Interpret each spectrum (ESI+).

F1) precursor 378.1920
131.048   1
138.092   2
154.050   25 = C7H8NO3+
166.085   2
180.066   4 = C9H10NO3+
189.055   9 = C11H9O3+
210.075   9 = C10H12NO4+
211.077   1
228.087   42 = C10H14NO5+
229.091   5
232.169   16 = C15H22NO+
233.173   2
243.102   3
261.115   2
316.191   14 = C19H26NO3+ (CH2O3 lost)
317.073   6
317.193   2
335.080   21
336.081   3
360.181   9 = C20H26NO5+ (H2O lost)
361.184   2
378.191   100 = C20H28NO6+ (precursor)
-> Best ion formula, uncertain: C20H28NO6+. Observed at 293 s.

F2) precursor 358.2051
95.086   51 = C7H11+
105.070   19 = C8H9+
107.086   27 = C8H11+
119.086   19 = C9H11+
121.101   16 = C9H13+
131.084   17 = C10H11+
133.100   13 = C10H13+
135.119   11
139.059   17
145.101   43 = C11H13+
157.069   19 = C8H13OS+
159.116   31 = C12H15+
161.134   46
163.038   24 = C9H7O3+
199.151   9 = C12H23S+
201.164   100 = C15H21+
219.172   10
228.106   10 = C11H18NO2S+
233.134   11
246.116   12 = C11H20NO3S+
329.066   24
356.202   13
-> Likely formula C18H31NO4S ([M+H]+, ion C18H32NO4S+). Observed at 290 s.

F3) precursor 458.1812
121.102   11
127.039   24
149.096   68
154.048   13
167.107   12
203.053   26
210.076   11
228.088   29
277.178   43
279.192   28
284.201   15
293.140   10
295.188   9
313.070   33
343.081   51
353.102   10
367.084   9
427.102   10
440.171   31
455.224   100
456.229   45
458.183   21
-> Small ions: 149.096 C10H13O+, 127.039 C6H7O3+. Observed at 232 s.

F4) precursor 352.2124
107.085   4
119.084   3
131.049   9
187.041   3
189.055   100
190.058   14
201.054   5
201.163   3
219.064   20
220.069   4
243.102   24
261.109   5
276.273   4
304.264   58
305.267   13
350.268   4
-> Likely formula C19H26O5 ([M+NH4]+, ion C19H30NO5+). Much of the strong signal is not assigned to this ion. Observed at 325 s.

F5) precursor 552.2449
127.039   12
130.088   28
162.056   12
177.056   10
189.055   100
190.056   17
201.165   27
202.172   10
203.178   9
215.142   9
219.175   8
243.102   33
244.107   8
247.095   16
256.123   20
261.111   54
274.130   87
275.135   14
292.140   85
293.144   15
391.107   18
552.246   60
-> Best ion formula, uncertain: C27H38NO11+. Observed at 239 s.

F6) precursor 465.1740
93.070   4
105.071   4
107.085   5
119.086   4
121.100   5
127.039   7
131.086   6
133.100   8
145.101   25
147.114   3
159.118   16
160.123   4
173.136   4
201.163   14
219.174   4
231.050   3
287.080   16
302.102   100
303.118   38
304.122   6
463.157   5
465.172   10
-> Small ions: 145.101 C11H13+, 133.100 C10H13+, 131.086 C10H11+, 127.039 C6H7O3+, 107.085 C8H11+. Observed at 257 s.

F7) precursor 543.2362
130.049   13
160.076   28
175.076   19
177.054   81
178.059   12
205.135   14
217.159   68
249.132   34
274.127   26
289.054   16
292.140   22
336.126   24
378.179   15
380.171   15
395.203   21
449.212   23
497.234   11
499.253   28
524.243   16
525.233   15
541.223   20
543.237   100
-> Small ions: 130.049 C5H8NO3+. Observed at 229 s.

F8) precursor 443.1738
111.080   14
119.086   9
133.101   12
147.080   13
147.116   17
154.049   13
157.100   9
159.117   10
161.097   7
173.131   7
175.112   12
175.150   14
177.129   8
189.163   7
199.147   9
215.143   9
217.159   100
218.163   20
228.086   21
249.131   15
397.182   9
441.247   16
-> Small ions: 159.117 C12H15+, 147.116 C11H15+, 133.101 C10H13+. Observed at 268 s.

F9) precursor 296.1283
105.070   10 = C8H9+
133.101   17 = C10H13+
147.048   10
161.059   17 = C10H9O2+
161.093   10
162.062   20
175.038   27
181.088   17 = C13H11N+•
189.055   10
194.096   20 = C14H12N+
196.078   12
207.105   20
218.096   10 = C16H12N+ (C2H6O3 lost)
219.065   32
219.104   23 = C16H13N+•
220.069   46
222.092   24 = C15H12NO+ (C3H6O2 lost)
222.128   100 = C16H16N+ (C2H2O3 lost)
223.131   16
232.113   12 = C17H14N+ (CH2O2 + H2O lost)
233.120   11 = C17H15N+•
234.130   33
-> Likely formula C18H17NO3 ([M+H]+, ion C18H18NO3+). Observed at 327 s.

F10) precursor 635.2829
139.039   28 = C7H7O3+
140.042   8
265.180   6 = C16H25O3+
266.183   6
283.095   3
329.137   100 = C17H22NaO5+
330.139   21
-> Best ion formula, uncertain: C34H44NaO10+. Observed at 325 s.

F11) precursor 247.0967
85.028   5 = C4H5O2+
91.055   3
97.029   4
98.975   3
119.048   5
131.050   4
133.067   3
147.044   18 = C9H7O2+
159.044   4
173.059   3
175.039   100 = C10H7O3+ (C4H8O lost)
176.043   6
187.040   4 = C11H7O3+ (C3H8O lost)
189.053   6
229.085   6
247.097   10 = C14H15O4+ (precursor)
-> Likely formula C14H14O4 ([M+H]+, ion C14H15O4+). Likely class: Coumarins and derivatives. Observed at 238 s.
Chance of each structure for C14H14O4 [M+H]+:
CC1(C)Oc2ccc3ccc(=O)oc3c2CC1O 8%
CC1(CO)CCc2c(ccc3ccc(=O)oc23)O1 5%
other 87%

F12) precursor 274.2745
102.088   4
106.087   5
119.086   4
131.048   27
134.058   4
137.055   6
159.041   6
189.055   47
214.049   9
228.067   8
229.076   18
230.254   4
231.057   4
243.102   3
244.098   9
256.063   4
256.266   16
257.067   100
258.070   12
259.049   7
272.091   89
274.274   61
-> Composition C16H36NO2+; not identified further. Much of the strong signal is not assigned to this ion. Observed at 348 s.

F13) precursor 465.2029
130.065   4 = C9H8N+
131.049   7 = C9H7O+
132.081   10 = C9H10N+
144.080   6 = C10H10N+
146.060   31 = C9H8NO+
159.092   52 = C10H11N2+
160.095   8
170.060   5 = C11H8NO+
181.089   5
184.112   5 = C13H14N+
188.071   100 = C11H10NO2+
189.055   90 = C11H9O3+
190.058   11
196.112   17 = C14H14N+
203.072   10
205.098   7
226.123   6 = C15H16NO+
238.159   5 = C17H20N+
243.102   44 = C15H15O3+
244.106   7
261.113   14 = C15H17O4+
266.154   9 = C18H20NO+
-> Best ion formula, uncertain: C26H29N2O6+. Observed at 286 s.

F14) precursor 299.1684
105.071   16 = C8H9+
111.079   13
119.086   26 = C9H11+
121.102   13 = C9H13+
133.101   36 = C10H13+
135.081   38 = C9H11O+
143.084   20
147.079   24
147.117   42 = C11H15+
150.104   32 = C10H14O+•
157.100   23
159.118   26
161.097   13
171.120   15 = C10H19S+
175.111   14 = C12H15O+
175.149   26 = C13H19+
177.128   63 = C12H17O+
189.165   14
199.148   27 = C15H19+
203.143   14 = C14H19O+ (C2H8O2S lost)
217.159   100 = C15H21O+ (CH6O2S lost)
222.126   22
-> Likely formula C16H26O3S ([M+H]+, ion C16H27O3S+). Observed at 232 s.

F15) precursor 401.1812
81.070   21 = C6H9+
85.029   20 = C4H5O2+
93.070   26 = C7H9+
95.086   36 = C7H11+
105.070   19 = C8H9+
107.085   37 = C8H11+
109.029   19 = C6H5O2+
109.102   37 = C8H13+
119.085   29 = C9H11+
121.100   20
123.044   30 = C7H7O2+
127.041   24
133.101   23 = C10H13+
135.116   48 = C10H15+
145.049   23 = C6H9O4+
145.100   25 = C11H13+
147.116   18 = C11H15+
153.128   100 = C10H17O+
161.132   48 = C12H17+
201.164   22 = C15H21+
203.179   19 = C15H23+
219.174   33 = C15H23O+
-> Likely formula C19H28O9 ([M+H]+, ion C19H29O9+). Observed at 233 s.

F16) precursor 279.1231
103.056   4
131.049   60 = C9H7O+
132.051   8
147.045   5 = C9H7O2+
149.059   5 = C9H9O2+
159.043   9 = C10H7O2+
161.061   6
175.037   5
177.054   3
187.039   4
189.055   100 = C11H9O3+ (C4H10O2 lost)
190.059   8
201.057   4
203.106   5 = C13H15O2+ (C2H4O3 lost)
205.050   13 = C11H9O4+ (C4H10O lost)
217.089   3
243.099   5
-> [M+H]+ of C15H18O5; probably Meranzin, COc1ccc2ccc(=O)oc2c1CC(O)C(C)(C)O or a near isomer. Observed at 245 s.
Chance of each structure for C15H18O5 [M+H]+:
Meranzin, COc1ccc2ccc(=O)oc2c1CC(O)C(C)(C)O 42%
other 58%

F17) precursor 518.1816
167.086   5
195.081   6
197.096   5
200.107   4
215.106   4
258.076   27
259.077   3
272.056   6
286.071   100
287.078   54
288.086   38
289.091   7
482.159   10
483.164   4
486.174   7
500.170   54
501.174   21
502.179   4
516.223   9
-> Precursor loses H2O to 500.170, 2 H2O to 482.159. Small ions: 167.086 C13H11+. Observed at 349 s.

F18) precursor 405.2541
110.096   3 = C7H12N+
130.065   18 = C9H8N+
131.067   3
144.080   6 = C10H10N+
145.100   3
146.060   17 = C9H8NO+
149.121   3
159.118   3
188.071   21
207.127   3
218.190   50 = C15H24N+
219.194   12
232.207   31 = C16H26N+
233.208   8
270.117   4
276.196   58 = C17H26NO2+
277.198   13
278.203   3
336.182   6 = C21H24N2O2+•
359.246   9
360.251   3
405.254   100 = C26H33N2O2+ (precursor)
-> Best ion formula, uncertain: C26H33N2O2+. Observed at 337 s.

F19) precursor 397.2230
95.086   16 = C7H11+
107.086   13 = C8H11+
109.102   17
111.081   17 = C7H11O+
119.085   18 = C9H11+
133.101   31 = C10H13+
137.095   34 = C9H13O+
147.081   20 = C10H11O+
147.117   18 = C11H15+
157.100   13 = C12H13+
159.114   18
161.095   20 = C11H13O+
165.091   13 = C10H13O2+
173.131   14 = C13H17+
175.113   14
175.148   32 = C13H19+
177.127   18 = C12H17O+
189.164   20 = C14H21+
199.149   15 = C15H19+
217.159   94 = C15H21O+
235.170   100
236.172   15
-> Likely formula C21H32O7 ([M+H]+, ion C21H33O7+). Observed at 289 s.

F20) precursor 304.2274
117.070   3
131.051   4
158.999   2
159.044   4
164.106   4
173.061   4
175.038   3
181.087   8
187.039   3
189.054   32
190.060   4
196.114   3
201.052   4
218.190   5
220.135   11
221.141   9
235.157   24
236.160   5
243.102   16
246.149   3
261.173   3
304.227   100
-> Best ion formula, uncertain: C19H30NO2+. Observed at 298 s.

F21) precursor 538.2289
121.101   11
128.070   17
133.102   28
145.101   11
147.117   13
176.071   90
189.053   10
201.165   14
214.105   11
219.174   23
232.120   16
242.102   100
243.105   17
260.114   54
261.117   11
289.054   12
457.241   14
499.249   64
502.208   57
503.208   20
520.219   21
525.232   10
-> Precursor loses 2 H2O to 502.208. Small ions: 147.117 C11H15+, 145.101 C11H13+, 128.070 C6H10NO2+, 121.101 C9H13+. Observed at 234 s.

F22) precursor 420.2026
145.063   4
160.097   100 = C7H14NO3+
161.099   7
161.133   5 = C12H17+
167.070   6 = C9H11O3+
173.060   13 = C11H9O2+
189.055   16 = C11H9O3+
190.062   4
195.028   5
203.180   3
205.086   13 = C12H13O3+
217.086   11 = C13H13O3+
243.102   4
261.113   3
420.203   8 = C22H30NO7+ (precursor)
-> Best ion formula, uncertain: C22H30NO7+. Observed at 242 s.

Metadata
Source given for the study: food metagenome
Acquired on: maXis
Run details: extract: ethanol; method: dilution 1x
Project: GFOP - Food - Plate16 fruit/veg
